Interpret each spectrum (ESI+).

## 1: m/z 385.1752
dominant [> 30 %]: m/z 134.0599 [C8H8NO+]	218.1176 [C13H16NO2+ loss of C8H9NO3]
intermediate [10–30 %]: m/z 219.1203
minor [≤ 10 %]: m/z 116.0492	119.0495	132.0441	135.0627	150.0551 [C8H8NO2+]	152.0704	161.0969	184.0763 [C12H10NO+]	199.0979	216.1025 [C13H14NO2+ loss of C8H11NO3]	367.1613
Annotation: Ion C21H25N2O5+, likely [M+H]+ of C21H24N2O5; structure open. Confidence 0.87. RT 6.3 min.

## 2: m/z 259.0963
dominant [> 30 %]: m/z 259.0970 [C15H15O4+ precursor]
intermediate [10–30 %]: m/z 229.0491 [C13H9O4+ loss of C2H6]
minor [≤ 10 %]: m/z 173.0596 [C11H9O2+ loss of C4H6O2]	177.0537 [C10H9O3+ loss of C5H6O]	189.0531	201.0531	202.0248 [C11H6O4+•]	202.0852	205.0478	217.0486 [C12H9O4+ loss of C3H6]	227.0684	230.0525	243.0663	244.0727 [C14H12O4+•]
Annotation: Ion C15H15O4+, likely [M+H]+ of C15H14O4; structure open. A better scan would help confirm this. Confidence 0.72. RT 6.3 min.

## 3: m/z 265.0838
dominant [> 30 %]: m/z 131.0485 [C9H7O+ loss of C6H7NaO2]	265.0841 [C15H14NaO3+ precursor]
intermediate [10–30 %]: m/z 81.0692 [C6H9+ loss of C9H5NaO3]	105.0717	134.0992
minor [≤ 10 %]: m/z 91.0531	169.0554	178.0574	179.0007	182.0976	190.0545	233.0880	238.1621	263.1314
Annotation: Tentative composition C15H14NaO3+. Confidence 0.60. RT 6.3 min.

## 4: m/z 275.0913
dominant [> 30 %]: m/z 233.0816 [C13H13O4+ loss of C2H2O]
intermediate [10–30 %]: m/z 205.0506	234.0844	275.0906 [C15H15O5+ precursor]
minor [≤ 10 %]: m/z 128.0605	173.0605	177.0572	189.0538	202.0235	211.0773	217.0518	218.0596	257.0641	266.0702
Annotation: Tentative composition C15H15O5+. The call may need more than this one scan. Confidence 0.64. RT 6.4 min.
Possible structures for C15H14O5 [M+H]+ (probability): CC(=O)CC(=O)c1c(C)cc2cc(O)cc(O)c2c1O: 9%; 3,6,9-trihydroxy-3,7-dimethyl-2H-benzo[f]chromen-1-one, Cc1cc(O)cc2c3c(cc(O)c12)OC(C)(O)CC3=O: 3%; something else: 88%

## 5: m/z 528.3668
dominant [> 30 %]: m/z 528.3666 [C32H50NO5+ precursor]
intermediate [10–30 %]: m/z 288.0860 [C15H14NO5+]
minor [≤ 10 %]: m/z 83.0483 [C5H7O+]	100.0752 [C5H10NO+]	159.1170 [C12H15+]	173.1312	217.1574 [C15H21O+]	273.0621	283.1530 [C15H23O5+]	287.0783	311.2362 [C22H31O+]	433.3056	451.3205 [C30H43O3+ loss of C2H7NO2]	452.3236
Annotation: Tentative composition C32H50NO5+. A better scan would help confirm this. Confidence 0.70. RT 6.4 min.

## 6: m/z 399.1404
dominant [> 30 %]: m/z 233.0801 [C13H13O4+ loss of C7H11NaO3]	297.0725 [C15H14NaO5+ loss of C5H10O2]	315.0823 [C15H16NaO6+ loss of C5H8O]	399.1378 [C20H24NaO7+ precursor]
intermediate [10–30 %]: m/z 119.0857 [C9H11+]	130.0861	205.0455	281.1716	298.0751	316.0910 [C15H17NaO6+•]	386.1870	397.2689
minor [≤ 10 %]: m/z 134.0605	387.1027
Annotation: Tentative composition C20H24NaO7+. Confidence 0.58. RT 6.4 min.

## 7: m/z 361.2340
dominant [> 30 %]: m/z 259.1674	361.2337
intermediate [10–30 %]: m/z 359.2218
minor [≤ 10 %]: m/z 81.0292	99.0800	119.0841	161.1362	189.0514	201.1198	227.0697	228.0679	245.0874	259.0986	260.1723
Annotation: Tentative composition C20H34NaO4+. A better scan would help confirm this. RT 6.4 min.

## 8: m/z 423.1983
dominant [> 30 %]: m/z 423.1983
intermediate [10–30 %]: m/z 121.0284 [C7H5O2+]
minor [≤ 10 %]: m/z 93.0698 [C7H9+]	163.1078	175.1136	180.0658	203.0673 [C10H12NaO3+]	229.0847 [C14H13O3+ loss of C6H19NaO5]	245.0832	262.1066	345.0620	346.0710	363.0716	364.0759
Annotation: Tentative composition C20H32NaO8+. A better scan would help confirm this. Confidence 0.80. RT 6.4 min.

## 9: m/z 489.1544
dominant [> 30 %]: m/z 189.0546 [C11H9O3+]	203.0695 [C12H11O3+]	242.0816	245.0802 [C14H13O4+]	259.0970 [C15H15O4+]
intermediate [10–30 %]: m/z 131.0479	175.0388 [C10H7O3+]	229.0845 [C14H13O3+]	243.0876	265.0837	272.0517 [C11H12O8+•]	273.0616 [C11H13O8+]	361.0713 [C21H13O6+ loss of C7H12O2]	486.1497
Annotation: Tentative composition C28H25O8+. Confidence 0.60. RT 6.4 min.

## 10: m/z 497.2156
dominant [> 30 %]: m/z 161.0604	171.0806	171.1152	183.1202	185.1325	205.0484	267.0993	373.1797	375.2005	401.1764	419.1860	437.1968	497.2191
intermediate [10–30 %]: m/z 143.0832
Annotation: The ion is C28H33O8+. RT 6.4 min.

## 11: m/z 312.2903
dominant [> 30 %]: m/z 294.2802 [C19H36NO+ loss of H2O]
intermediate [10–30 %]: m/z 86.0595 [C4H8NO+]	295.2856
minor [≤ 10 %]: m/z 79.0535	81.0699 [C6H9+]	91.0548	95.0854 [C7H11+]	97.1013 [C7H13+]	105.0702	109.1031	133.1018	264.2708	276.2689 [C19H34N+ loss of 2 H2O]	312.2883 [C19H38NO2+ precursor]
Annotation: Tentatively the lipid SPB 19:2;O2 (C19H37NO2, [M+H]+). Confidence 0.51. RT 6.4 min.

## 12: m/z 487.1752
dominant [> 30 %]: m/z 189.0546 [C11H9O3+]	203.0713	243.1021 [C15H15O3+]	245.0803 [C14H13O4+]	259.0967 [C15H15O4+]
intermediate [10–30 %]: m/z 131.0493 [C9H7O+]	204.0732	244.1047	260.0993	272.0516	445.1661 [C27H25O6+ loss of C2H2O]	485.1842	487.1814
minor [≤ 10 %]: m/z 187.0382 [C11H7O3+]
Annotation: Ion C29H27O7+, likely [M+H]+ of C29H26O7; structure open. Confidence 0.86. RT 6.5 min.

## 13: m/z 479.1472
dominant [> 30 %]: m/z 251.0679 [C14H12NaO3+]	269.0764
intermediate [10–30 %]: m/z 189.0530 [C9H10NaO3+]	265.0887	273.0636	371.1034 [C25H16NaO2+ loss of C3H8O4]	476.1711	477.1757	479.1464 [C28H24NaO6+ precursor]
minor [≤ 10 %]: m/z 131.0491 [C9H7O+]	252.0704	272.0539	274.0685	351.2551
Annotation: The ion is C28H24NaO6+. A better scan would help confirm this. Confidence 0.97. RT 6.5 min.

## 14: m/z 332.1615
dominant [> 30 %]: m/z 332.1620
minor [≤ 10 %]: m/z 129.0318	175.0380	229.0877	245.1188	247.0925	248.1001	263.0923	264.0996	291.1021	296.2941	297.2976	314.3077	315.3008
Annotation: The ion is C20H23NNaO2+. Another ion of the same compound would help confirm this. RT 6.5 min.

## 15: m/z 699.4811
dominant [> 30 %]: m/z 259.1675	361.2365 [C22H33O4+]
intermediate [10–30 %]: m/z 161.1326 [C12H17+]	362.2397
minor [≤ 10 %]: m/z 125.0572 [C5H10NaO2+]	159.1166	175.0374	189.0547	201.1647	203.0707	260.1723	363.2405	471.1832	699.4814 [C40H68NaO8+ precursor]
Annotation: Tentative composition C40H68NaO8+. Confidence 0.85. RT 6.6 min.

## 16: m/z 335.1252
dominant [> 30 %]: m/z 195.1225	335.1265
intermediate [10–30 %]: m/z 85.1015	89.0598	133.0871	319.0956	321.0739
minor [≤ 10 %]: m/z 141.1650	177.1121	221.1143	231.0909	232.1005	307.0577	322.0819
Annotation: Tentative composition C19H20NaO4+. Another ion of the same compound would help confirm this. RT 6.7 min.

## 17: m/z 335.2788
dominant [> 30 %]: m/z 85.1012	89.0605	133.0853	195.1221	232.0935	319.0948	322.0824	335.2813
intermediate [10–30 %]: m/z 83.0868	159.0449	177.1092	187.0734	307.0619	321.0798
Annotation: Low-mass fragments fit 85.1012 C6H13+. RT 6.7 min.

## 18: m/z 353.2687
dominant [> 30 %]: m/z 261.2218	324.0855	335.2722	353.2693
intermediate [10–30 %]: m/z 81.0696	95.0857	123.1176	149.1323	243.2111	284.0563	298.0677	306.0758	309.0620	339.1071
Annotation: The ion is C21H37O4+. RT 6.8 min.

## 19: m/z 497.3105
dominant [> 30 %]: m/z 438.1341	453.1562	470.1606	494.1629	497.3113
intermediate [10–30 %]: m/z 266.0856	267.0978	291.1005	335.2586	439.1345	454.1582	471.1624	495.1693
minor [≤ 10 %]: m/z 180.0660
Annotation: Tentative composition C27H45O8+. Some main peaks are unassigned, so the spectrum may be mixed. RT 6.8 min.

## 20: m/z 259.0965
dominant [> 30 %]: m/z 229.0492 [C13H9O4+ loss of C2H6]	259.0969 [C15H15O4+ precursor]
intermediate [10–30 %]: m/z 227.0713
minor [≤ 10 %]: m/z 173.0606	189.0540 [C11H9O3+ loss of C4H6O]	201.0547 [C12H9O3+ loss of C3H6O]	203.0339 [C11H7O4+ loss of C4H8]	205.0482 [C11H9O4+ loss of C4H6]	213.0541 [C13H9O3+ loss of C2H6O]	217.0488 [C12H9O4+ loss of C3H6]	230.0515	243.0642 [C14H11O4+ loss of CH4]	243.1001	244.0706
Annotation: Ion C15H15O4+, likely [M+H]+ of C15H14O4; structure open. Likely class: Coumarins and derivatives. Confidence 0.90. RT 6.8 min.
Possible structures for C15H14O4 [M+H]+ (probability): Xanthoxyletin, COc1c2c(cc3oc(=O)ccc13)OC(C)(C)C=C2: 24%; 5-Methoxyseselin, COc1cc2c(c3oc(=O)ccc13)C=CC(C)(C)O2: 7%; something else: 69%

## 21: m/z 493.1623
dominant [> 30 %]: m/z 493.1627 [C29H26NaO6+ precursor]
intermediate [10–30 %]: m/z 265.0838 [C15H14NaO3+]
minor [≤ 10 %]: m/z 251.0675 [C14H12NaO3+]	252.0722	266.0850	267.0996 [C15H16NaO3+]	490.1856	490.3433	491.3474
Annotation: Ion C29H26NaO6+, likely [M+Na]+ of C29H26O6; structure open. Likely class: Coumarins and derivatives. Confidence 0.80. RT 6.9 min.

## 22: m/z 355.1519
dominant [> 30 %]: m/z 355.1524 [C19H24NaO5+ precursor]
minor [≤ 10 %]: m/z 79.0539 [C6H7+]	131.0493 [C9H7O+]	189.0539 [C11H9O3+ loss of C8H15NaO2]	253.0823 [C14H14NaO3+ loss of C5H10O2]	254.0892	261.2207	284.0538	298.0699	324.0913	336.2763	353.2705
Annotation: Tentative composition C19H24NaO5+. Confidence 0.51. RT 6.9 min.

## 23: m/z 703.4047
dominant [> 30 %]: m/z 143.0139 [C4H8NaO2S+]	243.1726 [C15H24NaO+]	363.1977	365.1370
intermediate [10–30 %]: m/z 364.2012
minor [≤ 10 %]: m/z 144.0172	145.0098	163.1492	203.1806	244.1765	261.1824	361.2340	365.1950	366.1400
Annotation: Tentative composition C38H64NaO6S2+. Confidence 0.65. RT 7.0 min.

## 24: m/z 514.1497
dominant [> 30 %]: m/z 272.0549 [C14H10NO5+]	273.0637 [C14H11NO5+•]	514.1497 [C29H24NO8+ precursor]
intermediate [10–30 %]: m/z 244.0585 [C10H12O7+•]	274.0656
minor [≤ 10 %]: m/z 201.0411 [C11H7NO3+•]	230.0451 [C12H8NO4+]	243.1001 [C15H15O3+]	245.0652 [C10H13O7+]	259.0936	266.1532	268.1662	511.3656	512.2480
Annotation: Tentative composition C29H24NO8+. Confidence 0.61. RT 7.1 min.
Possible structures for C29H23NO8 [M+H]+ (probability): COc1ccc2ccc(=O)oc2c1C=CC1(C)COc2c(ccc3c(=O)c4c(O)cc(O)cc4n(C)c23)O1 (in silico): 12%; something else: 88%

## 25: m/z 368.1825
dominant [> 30 %]: m/z 176.0704 [C10H10NO2+ loss of C10H17NaO2]	368.1830 [C20H27NNaO4+ precursor]
intermediate [10–30 %]: m/z 197.0446 [C10H8NNaO2+•]	198.0524 [C10H9NNaO2+ loss of C10H18O2]
minor [≤ 10 %]: m/z 125.0569	131.0487 [C9H7O+]	173.0586	177.0748	178.0785	189.0500	199.0580	213.0555	266.1171 [C17H16NO2+ loss of C3H11NaO2]	366.1163
Annotation: Ion C20H27NNaO4+, likely [M+Na]+ of C20H27NO4; structure open. Confidence 0.76. RT 7.1 min.

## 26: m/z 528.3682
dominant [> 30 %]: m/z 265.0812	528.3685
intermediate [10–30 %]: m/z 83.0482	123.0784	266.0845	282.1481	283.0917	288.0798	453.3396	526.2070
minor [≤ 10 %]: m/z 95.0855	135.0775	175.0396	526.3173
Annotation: Tentative composition C32H50NO5+. A better scan would help confirm this. RT 7.1 min.

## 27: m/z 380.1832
dominant [> 30 %]: m/z 134.0601 [C8H8NO+]	218.1180 [C13H16NO2+ loss of C8H11NaO2]
intermediate [10–30 %]: m/z 152.0707 [C8H10NO2+]	187.0760 [C12H11O2+ loss of C9H16NNaO2]
minor [≤ 10 %]: m/z 116.0487 [C8H6N+]	121.0279	135.0619	145.0640 [C10H9O+]	161.0962 [C11H13O+]	226.0836	232.0980	256.1326 [C16H18NO2+ loss of C5H9NaO2]	266.0709	380.1826 [C21H27NNaO4+ precursor]
Annotation: Ion C21H27NNaO4+, likely [M+Na]+ of C21H27NO4; structure open. Confidence 0.88. RT 7.1 min.
Possible structures for C21H27NO4 [M+Na]+ (probability): C=C(C)C(Cc1c(OC)c2ccccc2n(C)c1=O)OC(=O)CC(C)C (in silico): 9%; CCCCC(=O)OC1C=CC23CCN(C)c4ccc(OC)c(c42)OC3C1: 8%; something else: 83%

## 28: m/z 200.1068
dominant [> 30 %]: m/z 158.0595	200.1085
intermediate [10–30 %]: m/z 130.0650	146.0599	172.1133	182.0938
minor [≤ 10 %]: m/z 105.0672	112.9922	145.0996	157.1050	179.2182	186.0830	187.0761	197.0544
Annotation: Losses from the precursor: C3H6 to 158.0595. Ranked ion formulas (unconfirmed): C13H14NO+ (score 0.90, explains 33%). If right, neutral C13H13NO, [M+H]+. Under C13H14NO+: fragment formulas: 158.0595 C10H8NO+, 146.0599 C9H8NO+, 130.0650 C9H8N+. RT 7.1 min.

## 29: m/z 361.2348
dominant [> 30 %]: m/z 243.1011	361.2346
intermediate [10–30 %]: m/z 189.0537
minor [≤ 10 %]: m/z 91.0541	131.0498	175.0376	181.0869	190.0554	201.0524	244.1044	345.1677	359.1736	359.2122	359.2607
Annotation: Tentative composition C20H34NaO4+. A better scan would help confirm this. RT 7.1 min.

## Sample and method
Organism or sample type: Citrus sinensis
MS platform: maXis 4G
Preparation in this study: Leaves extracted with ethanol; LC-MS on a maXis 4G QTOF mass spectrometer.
Method: maXis 4G LC-MS
Material: leaf
Extract: ethanol
Project: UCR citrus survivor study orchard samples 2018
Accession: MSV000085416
